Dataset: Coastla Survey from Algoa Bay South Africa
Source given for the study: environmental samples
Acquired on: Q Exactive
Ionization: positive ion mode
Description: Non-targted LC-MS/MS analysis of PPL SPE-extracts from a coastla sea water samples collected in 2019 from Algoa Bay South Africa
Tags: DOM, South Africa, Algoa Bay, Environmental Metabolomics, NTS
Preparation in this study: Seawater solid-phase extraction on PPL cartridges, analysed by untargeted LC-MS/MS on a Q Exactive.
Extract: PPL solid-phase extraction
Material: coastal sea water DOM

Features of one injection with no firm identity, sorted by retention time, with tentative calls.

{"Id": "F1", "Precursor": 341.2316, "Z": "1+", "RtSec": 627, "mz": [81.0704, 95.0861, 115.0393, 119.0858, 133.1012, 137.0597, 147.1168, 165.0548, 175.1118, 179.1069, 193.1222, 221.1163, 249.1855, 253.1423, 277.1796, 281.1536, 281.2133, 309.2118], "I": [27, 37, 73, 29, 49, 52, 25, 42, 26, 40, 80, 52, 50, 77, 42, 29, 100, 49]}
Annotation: Likely formula C19H32O5 ([M+H]+, ion C19H33O5+).
Peak formulas, by exact mass: m/z 277.1796 C17H25O3+ | m/z 249.1855 C16H25O2+ | m/z 193.1222 C12H17O2+ | m/z 179.1069 C11H15O2+ | m/z 175.1118 C12H15O+ | m/z 165.0548 C9H9O3+ | m/z 147.1168 C11H15+ | m/z 137.0597 C8H9O2+ | m/z 119.0858 C9H11+ | m/z 115.0393 C5H7O3+ | m/z 95.0861 C7H11+ | m/z 81.0704 C6H9+

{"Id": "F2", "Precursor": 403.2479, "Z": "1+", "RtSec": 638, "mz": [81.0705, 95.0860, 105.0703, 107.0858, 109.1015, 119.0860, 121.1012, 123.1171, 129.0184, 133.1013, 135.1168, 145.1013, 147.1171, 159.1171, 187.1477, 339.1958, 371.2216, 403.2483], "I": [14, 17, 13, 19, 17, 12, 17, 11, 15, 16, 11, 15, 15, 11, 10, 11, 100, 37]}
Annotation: Composition C24H35O5+; not identified further. This scan alone may not settle the call.
Peak formulas, by exact mass: m/z 403.2483 precursor | m/z 371.2216 C23H31O4+ | m/z 339.1958 C22H27O3+ | m/z 187.1477 C14H19+ | m/z 147.1171 C11H15+ | m/z 135.1168 C10H15+ | m/z 129.0184 C5H5O4+ | m/z 123.1171 C9H15+ | m/z 119.0860 C9H11+ | m/z 109.1015 C8H13+ | m/z 107.0858 C8H11+ | m/z 105.0703 C8H9+ | m/z 95.0860 C7H11+ | m/z 81.0705 C6H9+

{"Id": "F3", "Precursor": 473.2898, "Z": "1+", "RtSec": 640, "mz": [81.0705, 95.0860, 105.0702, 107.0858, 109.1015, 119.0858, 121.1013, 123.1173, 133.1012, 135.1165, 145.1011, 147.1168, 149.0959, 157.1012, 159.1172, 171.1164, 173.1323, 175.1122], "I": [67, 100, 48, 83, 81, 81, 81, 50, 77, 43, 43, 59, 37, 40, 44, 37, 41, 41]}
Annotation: Tentative composition C28H41O6+. This ion alone may not settle the call.
Peak formulas, by exact mass: m/z 175.1122 C12H15O+ | m/z 173.1323 C13H17+ | m/z 171.1164 C13H15+ | m/z 157.1012 C12H13+ | m/z 149.0959 C10H13O+ | m/z 147.1168 C11H15+ | m/z 135.1165 C10H15+ | m/z 123.1173 C9H15+ | m/z 119.0858 C9H11+ | m/z 109.1015 C8H13+ | m/z 107.0858 C8H11+ | m/z 105.0702 C8H9+ | m/z 95.0860 C7H11+ | m/z 81.0705 C6H9+
